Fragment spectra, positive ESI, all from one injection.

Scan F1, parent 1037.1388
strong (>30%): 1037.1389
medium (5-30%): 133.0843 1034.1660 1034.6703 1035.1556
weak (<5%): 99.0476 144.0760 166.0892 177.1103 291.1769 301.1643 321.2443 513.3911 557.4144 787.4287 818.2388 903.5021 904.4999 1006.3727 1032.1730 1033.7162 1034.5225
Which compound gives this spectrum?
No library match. No formula scored well. Small ions: 144.0760 C5H10N3O2+. RT 8.8 min.

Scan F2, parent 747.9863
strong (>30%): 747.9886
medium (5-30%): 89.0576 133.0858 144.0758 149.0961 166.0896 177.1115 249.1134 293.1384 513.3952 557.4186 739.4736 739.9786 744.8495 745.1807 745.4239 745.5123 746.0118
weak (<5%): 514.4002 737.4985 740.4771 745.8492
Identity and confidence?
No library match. No formula scored well. Small ions: 149.0961 C10H13O+, 144.0758 C5H10N3O2+, 133.0858 C6H13O3+. Commonly read as 133.0858 (polyethylene glycol unit), though other structures fit. RT 9.0 min.

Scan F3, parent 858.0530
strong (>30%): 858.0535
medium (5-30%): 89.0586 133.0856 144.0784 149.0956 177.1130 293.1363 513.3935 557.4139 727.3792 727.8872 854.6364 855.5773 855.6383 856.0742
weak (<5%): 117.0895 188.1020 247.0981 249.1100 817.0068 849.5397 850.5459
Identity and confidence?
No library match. No formula scored well. RT 8.9 min.

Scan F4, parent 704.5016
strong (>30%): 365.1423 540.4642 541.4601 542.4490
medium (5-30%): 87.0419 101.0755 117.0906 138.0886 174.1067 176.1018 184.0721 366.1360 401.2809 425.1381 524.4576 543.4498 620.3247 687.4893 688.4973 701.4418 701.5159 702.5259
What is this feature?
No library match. No formula scored well. Neutral losses: C6H10O5 to 542.4490. RT 7.9 min.

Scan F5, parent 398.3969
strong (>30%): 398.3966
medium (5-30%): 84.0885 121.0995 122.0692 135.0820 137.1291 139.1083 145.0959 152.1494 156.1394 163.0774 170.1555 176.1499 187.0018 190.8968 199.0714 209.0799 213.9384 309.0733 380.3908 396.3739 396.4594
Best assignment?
Ion formula probably C25H52NO2+. This scan alone may not settle the call. RT 9.2 min.

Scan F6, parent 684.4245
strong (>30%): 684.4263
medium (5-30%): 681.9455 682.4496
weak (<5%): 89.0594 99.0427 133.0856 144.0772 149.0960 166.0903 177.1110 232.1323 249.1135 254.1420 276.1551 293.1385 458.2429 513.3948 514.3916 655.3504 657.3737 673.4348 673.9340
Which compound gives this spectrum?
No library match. No formula scored well. Small ions: 149.0960 C10H13O+, 89.0594 C4H9O2+. RT 9.1 min.

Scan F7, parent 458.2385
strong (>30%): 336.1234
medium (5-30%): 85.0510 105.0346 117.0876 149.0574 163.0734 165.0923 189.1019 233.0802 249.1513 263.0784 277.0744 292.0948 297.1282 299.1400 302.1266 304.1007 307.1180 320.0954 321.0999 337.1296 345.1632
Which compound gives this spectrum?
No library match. No formula scored well. RT 4.7 min.

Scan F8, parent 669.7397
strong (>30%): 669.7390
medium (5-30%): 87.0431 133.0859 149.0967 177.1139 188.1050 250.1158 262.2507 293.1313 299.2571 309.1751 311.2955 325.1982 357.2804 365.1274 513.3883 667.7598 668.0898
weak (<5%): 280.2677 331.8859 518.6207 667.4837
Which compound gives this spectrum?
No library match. No formula scored well. Small ions: 149.0967 C10H13O+, 133.0859 C6H13O3+, 87.0431 C4H7O2+. Commonly read as 133.0859 (polyethylene glycol unit), though other structures fit. RT 8.8 min.

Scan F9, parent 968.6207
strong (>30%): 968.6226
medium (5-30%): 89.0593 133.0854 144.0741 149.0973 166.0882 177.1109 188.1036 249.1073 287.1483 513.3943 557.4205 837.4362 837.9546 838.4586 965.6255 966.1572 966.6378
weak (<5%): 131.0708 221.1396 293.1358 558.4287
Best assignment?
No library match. No formula scored well. Small ions: 131.0708 C6H11O3+, 89.0593 C4H9O2+. Commonly read as 89.0593 (polyethylene glycol unit), though other structures fit. RT 8.9 min.

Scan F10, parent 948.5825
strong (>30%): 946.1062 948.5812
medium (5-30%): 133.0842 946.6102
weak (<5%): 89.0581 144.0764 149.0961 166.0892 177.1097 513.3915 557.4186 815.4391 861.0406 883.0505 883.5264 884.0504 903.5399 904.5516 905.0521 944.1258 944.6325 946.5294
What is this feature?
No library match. No formula scored well. Small ions: 149.0961 C10H13O+, 144.0764 C5H10N3O2+. RT 8.9 min.

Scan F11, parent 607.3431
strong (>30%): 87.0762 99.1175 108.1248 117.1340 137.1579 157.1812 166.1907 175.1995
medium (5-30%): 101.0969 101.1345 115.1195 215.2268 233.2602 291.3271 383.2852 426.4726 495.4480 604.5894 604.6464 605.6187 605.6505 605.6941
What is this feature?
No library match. No formula scored well. Small ions: 99.1175 C7H15+. RT 9.6 min.

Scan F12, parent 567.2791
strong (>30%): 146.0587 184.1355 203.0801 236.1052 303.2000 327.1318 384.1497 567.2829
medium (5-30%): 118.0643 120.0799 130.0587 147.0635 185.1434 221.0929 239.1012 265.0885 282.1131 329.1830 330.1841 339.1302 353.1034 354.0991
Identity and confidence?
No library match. No formula scored well. Small ions: 120.0799 C8H10N+, 118.0643 C8H8N+. Commonly read as 120.0799 (phenylalanine immonium), though other structures fit. RT 4.5 min.

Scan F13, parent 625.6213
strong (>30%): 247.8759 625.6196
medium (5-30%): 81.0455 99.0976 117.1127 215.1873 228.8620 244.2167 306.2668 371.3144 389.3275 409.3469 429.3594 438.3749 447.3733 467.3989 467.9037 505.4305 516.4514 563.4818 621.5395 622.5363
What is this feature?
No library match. No formula scored well. Small ions: 117.1127 C4H13N4+, 81.0455 C4H5N2+. RT 9.7 min.

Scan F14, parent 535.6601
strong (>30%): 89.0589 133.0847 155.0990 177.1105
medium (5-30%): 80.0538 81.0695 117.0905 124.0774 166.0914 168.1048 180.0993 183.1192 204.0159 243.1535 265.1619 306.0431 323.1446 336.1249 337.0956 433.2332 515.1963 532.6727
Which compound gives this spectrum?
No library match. No formula scored well. Small ions: 89.0589 C4H9O2+, 81.0695 C6H9+. Commonly read as 89.0589 (polyethylene glycol unit), though other structures fit. RT 3.7 min.

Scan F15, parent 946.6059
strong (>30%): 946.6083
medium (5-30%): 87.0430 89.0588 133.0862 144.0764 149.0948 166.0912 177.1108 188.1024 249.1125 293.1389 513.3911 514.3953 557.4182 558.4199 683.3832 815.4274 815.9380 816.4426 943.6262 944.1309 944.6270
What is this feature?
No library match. No formula scored well. Small ions: 144.0764 C5H10N3O2+, 133.0862 C6H13O3+, 89.0588 C4H9O2+, 87.0430 C4H7O2+. Commonly read as 133.0862 (polyethylene glycol unit), 89.0588 (polyethylene glycol unit), though other structures fit. RT 8.9 min.

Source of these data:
Sample origin: Homo sapiens
MS platform: maXis
Material: feces
Title: Danone fermentation study
